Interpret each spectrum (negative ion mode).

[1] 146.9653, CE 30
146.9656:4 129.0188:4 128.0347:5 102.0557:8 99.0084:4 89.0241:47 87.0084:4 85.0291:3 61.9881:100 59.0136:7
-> No confident formula. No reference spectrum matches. The spectrum may be mixed. tR 2.1 min.

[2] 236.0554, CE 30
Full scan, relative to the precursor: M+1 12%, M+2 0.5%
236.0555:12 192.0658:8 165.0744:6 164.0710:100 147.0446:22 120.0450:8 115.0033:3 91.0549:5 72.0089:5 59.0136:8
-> [M-H]- of C11H11NO5; best candidate, uncertain: N-(carboxycarbonyl)-phenylalanine, O=C(O)C(=O)NC(Cc1ccccc1)C(=O)O. Class: Carboxylic acids and derivatives. (p = 0.69). tR 2.1 min.
Peaks:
- 59.0136 C2H3O2-
- 72.0089 C2H2NO2-
- 91.0549 C7H7-
- 120.0450 C7H6NO-
- 147.0446 C9H7O2- (loss of C2H3NO3)
- 164.0710 C9H10NO2- (loss of C2O3)
- 192.0658 C10H10NO3- (loss of CO2)
- 236.0555 C11H10NO5- (precursor)
Candidates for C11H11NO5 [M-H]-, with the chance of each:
- N-(carboxycarbonyl)-phenylalanine, O=C(O)C(=O)NC(Cc1ccccc1)C(=O)O: 0.69
- something else: 0.31

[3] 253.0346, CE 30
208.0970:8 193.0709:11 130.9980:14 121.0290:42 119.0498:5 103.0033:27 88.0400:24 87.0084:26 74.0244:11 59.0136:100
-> [M-H]- of C11H10O7; best candidate, uncertain: Benzoyl meso-tartaric acid, O=C(OC(C(=O)O)C(O)C(=O)O)c1ccccc1. Class: Benzene and substituted derivatives. A better scan would help confirm this. (p = 0.60) The spectrum may be mixed. tR 2.1 min.
Peaks:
- 59.0136 C2H3O2-
- 87.0084 C3H3O3-
- 103.0033 C3H3O4-
- 119.0498 C8H7O-
- 121.0290 C7H5O2-
- 130.9980 C4H3O5-
Candidates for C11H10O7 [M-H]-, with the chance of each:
- Benzoyl meso-tartaric acid, O=C(OC(C(=O)O)C(O)C(=O)O)c1ccccc1: 0.60
- 4-benzoyloxy-2,3-dihydroxy-4-oxobutanoic acid, O=C(OC(=O)C(O)C(O)C(=O)O)c1ccccc1: 0.07
- something else: 0.33

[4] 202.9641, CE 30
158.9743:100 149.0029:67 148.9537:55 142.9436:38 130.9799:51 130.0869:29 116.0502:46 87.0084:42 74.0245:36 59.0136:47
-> Losses from the precursor: CO2 to 158.9743, C2H4O2 to 142.9436. No confident formula. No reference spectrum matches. The spectrum may be mixed. tR 2.1 min.

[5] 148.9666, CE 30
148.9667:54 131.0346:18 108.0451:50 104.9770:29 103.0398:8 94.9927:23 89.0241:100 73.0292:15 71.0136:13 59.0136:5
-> No confident formula. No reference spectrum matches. The spectrum may be mixed. tR 2.1 min.

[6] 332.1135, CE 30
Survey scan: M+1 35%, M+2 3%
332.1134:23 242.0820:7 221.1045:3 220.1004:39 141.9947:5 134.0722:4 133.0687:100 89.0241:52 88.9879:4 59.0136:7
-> Low-mass fragments fit 89.0241 C3H5O3-, 59.0136 C2H3O2-. Commonly read as 89.0241 (lactate), though other structures fit. No confident formula. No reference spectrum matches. tR 2.1 min.

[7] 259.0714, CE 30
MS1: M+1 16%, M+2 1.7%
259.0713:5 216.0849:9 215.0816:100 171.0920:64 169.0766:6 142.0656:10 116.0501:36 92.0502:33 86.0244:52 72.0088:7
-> [M-H]- of C13H12N2O4; best candidate, uncertain: O=C(O)C1Cc2c([nH]c3ccccc23)C(C(=O)O)N1. Class: Harmala alkaloids. (p = 0.64). tR 2.1 min.
Peaks:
- 72.0088 C2H2NO2-
- 86.0244 C3H4NO2-
- 92.0502 C6H6N-
- 116.0501 C8H6N-
- 142.0656 C10H8N-
- 169.0766 C11H9N2- (loss of C2H2O4)
- 171.0920 C11H11N2- (loss of C2O4)
- 215.0816 C12H11N2O2- (loss of CO2)
- 259.0713 C13H11N2O4- (precursor)
Candidates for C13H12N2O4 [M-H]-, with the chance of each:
- O=C(O)C1Cc2c([nH]c3ccccc23)C(C(=O)O)N1: 0.64
- something else: 0.36

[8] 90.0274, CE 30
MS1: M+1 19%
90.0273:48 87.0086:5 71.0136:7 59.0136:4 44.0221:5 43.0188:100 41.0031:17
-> Ion formula C3H5O3-; adduct and structure open. What was isolated is the M+1 isotope of that ion. (p = 0.98). tR 2.1 min.

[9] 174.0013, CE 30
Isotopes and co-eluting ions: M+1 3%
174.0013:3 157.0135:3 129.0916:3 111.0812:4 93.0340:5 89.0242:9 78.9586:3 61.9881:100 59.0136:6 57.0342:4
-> No confident formula. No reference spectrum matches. tR 2.1 min.

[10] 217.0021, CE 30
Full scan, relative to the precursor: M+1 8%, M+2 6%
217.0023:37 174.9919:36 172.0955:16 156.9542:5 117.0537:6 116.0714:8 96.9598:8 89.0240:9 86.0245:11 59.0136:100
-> Losses from the precursor: C2H2O to 174.9919. Low-mass fragments fit 89.0240 C3H5O3-, 86.0245 C3H4NO2-, 59.0136 C2H3O2-. Formula candidates: C5H5N4O4S- (43% of fragment height); C4H11O6P2- (36% of fragment height). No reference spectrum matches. tR 2.1 min.

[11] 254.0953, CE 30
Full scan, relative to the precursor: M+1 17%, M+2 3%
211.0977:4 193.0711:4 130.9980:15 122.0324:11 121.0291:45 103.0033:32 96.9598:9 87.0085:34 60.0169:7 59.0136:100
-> Ion formula C9H17O8-; adduct and structure open. What was isolated is the M+1 isotope of that ion. (p = 0.98). tR 2.1 min.

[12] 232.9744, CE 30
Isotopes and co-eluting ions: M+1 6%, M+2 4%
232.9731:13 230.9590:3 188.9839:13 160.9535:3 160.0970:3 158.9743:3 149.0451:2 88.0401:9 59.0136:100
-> Losses from the precursor: CO2 to 188.9839. Low-mass fragments fit 59.0136 C2H3O2-. Formula candidates: C7H5O7S- (38% of fragment height). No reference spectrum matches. tR 2.1 min.

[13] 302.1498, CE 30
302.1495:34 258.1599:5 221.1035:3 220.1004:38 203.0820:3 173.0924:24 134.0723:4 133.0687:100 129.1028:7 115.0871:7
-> Ion formula C16H20N3O3-; adduct and structure open. Much of the strong signal is not assigned to this ion. The spectrum may be mixed. tR 2.1 min.

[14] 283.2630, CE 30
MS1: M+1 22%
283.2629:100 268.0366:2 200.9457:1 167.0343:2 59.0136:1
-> C18H35O2-; most likely C18H36O2 as [M-H]-. No structure assigned. tR 2.1 min.

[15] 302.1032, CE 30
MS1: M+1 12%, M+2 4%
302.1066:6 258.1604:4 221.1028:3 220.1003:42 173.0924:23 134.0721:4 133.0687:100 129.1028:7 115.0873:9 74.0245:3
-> Low-mass fragments fit 173.0924 C7H13N2O3-, 129.1028 C6H13N2O-, 115.0873 C5H11N2O-. No confident formula. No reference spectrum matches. tR 2.1 min.

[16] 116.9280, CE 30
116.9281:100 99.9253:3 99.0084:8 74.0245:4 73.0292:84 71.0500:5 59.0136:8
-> No confident formula. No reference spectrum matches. The spectrum may be mixed. tR 2.1 min.

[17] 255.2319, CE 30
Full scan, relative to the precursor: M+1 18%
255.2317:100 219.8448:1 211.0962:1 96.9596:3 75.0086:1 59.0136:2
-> Ion formula C16H31O2-; adduct and structure open. tR 2.1 min.

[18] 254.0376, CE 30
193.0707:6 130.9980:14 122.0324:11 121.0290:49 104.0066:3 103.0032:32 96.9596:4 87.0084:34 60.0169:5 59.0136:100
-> [M-H]- of C11H10O7; best candidate, uncertain: Benzoyl meso-tartaric acid, O=C(OC(C(=O)O)C(O)C(=O)O)c1ccccc1. Class: Benzene and substituted derivatives. What was isolated is the M+1 isotope of that ion. (p = 0.61) The spectrum may be mixed. tR 2.1 min.

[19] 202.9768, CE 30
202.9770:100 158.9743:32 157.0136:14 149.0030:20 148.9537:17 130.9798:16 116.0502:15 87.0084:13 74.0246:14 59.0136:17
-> Low-mass fragments fit 87.0084 C3H3O3-, 59.0136 C2H3O2-. No confident formula. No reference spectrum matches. The spectrum may be mixed. tR 2.2 min.

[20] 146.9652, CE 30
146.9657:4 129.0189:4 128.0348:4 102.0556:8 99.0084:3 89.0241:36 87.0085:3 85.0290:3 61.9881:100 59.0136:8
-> No confident formula. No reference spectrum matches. tR 2.2 min.

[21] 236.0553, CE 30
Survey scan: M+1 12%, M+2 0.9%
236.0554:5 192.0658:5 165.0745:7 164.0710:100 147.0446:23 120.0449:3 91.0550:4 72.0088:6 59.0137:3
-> [M-H]- of C11H11NO5; best candidate, uncertain: N-(carboxycarbonyl)-phenylalanine, O=C(O)C(=O)NC(Cc1ccccc1)C(=O)O. Class: Carboxylic acids and derivatives. (p = 0.70). tR 2.2 min.
Peaks:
- 72.0088 C2H2NO2-
- 147.0446 C9H7O2- (loss of C2H3NO3)
- 164.0710 C9H10NO2- (loss of C2O3)
- 192.0658 C10H10NO3- (loss of CO2)
- 236.0554 C11H10NO5- (precursor)
Candidates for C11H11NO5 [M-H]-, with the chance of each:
- N-(carboxycarbonyl)-phenylalanine, O=C(O)C(=O)NC(Cc1ccccc1)C(=O)O: 0.70
- something else: 0.30

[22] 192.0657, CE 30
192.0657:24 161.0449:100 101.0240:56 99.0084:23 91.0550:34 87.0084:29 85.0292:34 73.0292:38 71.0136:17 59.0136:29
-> Low-mass fragments fit 101.0240 C4H5O3-, 99.0084 C4H3O3-, 91.0550 C7H7-, 87.0084 C3H3O3-, 85.0292 C4H5O2-, 73.0292 C3H5O2-, 71.0136 C3H3O2-, 59.0136 C2H3O2-. No confident formula. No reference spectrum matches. tR 2.2 min.

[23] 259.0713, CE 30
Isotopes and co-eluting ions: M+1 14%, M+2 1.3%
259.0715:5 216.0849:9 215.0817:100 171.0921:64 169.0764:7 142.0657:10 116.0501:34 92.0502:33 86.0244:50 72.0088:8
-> [M-H]- of C13H12N2O4; best candidate, uncertain: O=C(O)C1Cc2c([nH]c3ccccc23)C(C(=O)O)N1. (p = 0.64). tR 2.2 min.
Peaks:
- 72.0088 C2H2NO2-
- 86.0244 C3H4NO2-
- 92.0502 C6H6N-
- 116.0501 C8H6N-
- 142.0657 C10H8N-
- 169.0764 C11H9N2- (loss of C2H2O4)
- 171.0921 C11H11N2- (loss of C2O4)
- 215.0817 C12H11N2O2- (loss of CO2)
- 259.0715 C13H11N2O4- (precursor)
Candidates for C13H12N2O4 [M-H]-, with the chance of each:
- O=C(O)C1Cc2c([nH]c3ccccc23)C(C(=O)O)N1: 0.64
- something else: 0.36

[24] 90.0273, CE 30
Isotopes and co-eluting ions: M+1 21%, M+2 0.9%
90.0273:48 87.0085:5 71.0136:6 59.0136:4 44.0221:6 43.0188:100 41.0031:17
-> Ion formula C3H5O3-; adduct and structure open. What was isolated is the M+1 isotope of that ion. (p = 0.98). tR 2.2 min.

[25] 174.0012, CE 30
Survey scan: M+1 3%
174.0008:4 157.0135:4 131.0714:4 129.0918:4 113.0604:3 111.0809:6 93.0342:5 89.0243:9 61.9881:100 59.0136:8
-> No confident formula. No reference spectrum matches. tR 2.2 min.

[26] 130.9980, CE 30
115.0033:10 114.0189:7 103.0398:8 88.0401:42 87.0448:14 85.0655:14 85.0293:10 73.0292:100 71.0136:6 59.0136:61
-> C4H3O5-; most likely C4H4O5 as [M-H]-. No structure assigned. The spectrum may be mixed. tR 2.2 min.

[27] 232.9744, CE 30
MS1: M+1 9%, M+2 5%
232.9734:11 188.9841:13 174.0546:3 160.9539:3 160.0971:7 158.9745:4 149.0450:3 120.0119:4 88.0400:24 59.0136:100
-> Losses from the precursor: CO2 to 188.9841. Low-mass fragments fit 59.0136 C2H3O2-. Formula candidates: C7H5O7S- (35% of fragment height). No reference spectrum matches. tR 2.2 min.

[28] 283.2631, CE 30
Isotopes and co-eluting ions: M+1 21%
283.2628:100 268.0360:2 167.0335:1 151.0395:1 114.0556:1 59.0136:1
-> Ion formula C18H35O2-; adduct and structure open. A better scan would help confirm this. tR 2.2 min.

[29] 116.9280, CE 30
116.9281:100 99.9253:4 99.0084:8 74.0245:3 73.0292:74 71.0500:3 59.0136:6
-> No confident formula. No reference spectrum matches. The spectrum may be mixed. tR 2.2 min.

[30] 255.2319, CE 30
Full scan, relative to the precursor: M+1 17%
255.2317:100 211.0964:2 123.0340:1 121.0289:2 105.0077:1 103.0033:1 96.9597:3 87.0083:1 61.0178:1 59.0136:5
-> C16H31O2-; most likely C16H32O2 as [M-H]-. No structure assigned. tR 2.2 min.

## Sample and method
Source: Medicago sativa (alfalfa silage)
Acquired on: Thermo Orbitrap Exploris 120
Method: negative mode
Treatment: no inoculation (water spray control)
Material: alfalfa silage
Sample metadata: factor: No inoculation; sample source: CK Silage; chromatography: Reversed phase; Phenomenex Kinetex HILIC (50 x 2.1 mm, 2.6 μm)
Project: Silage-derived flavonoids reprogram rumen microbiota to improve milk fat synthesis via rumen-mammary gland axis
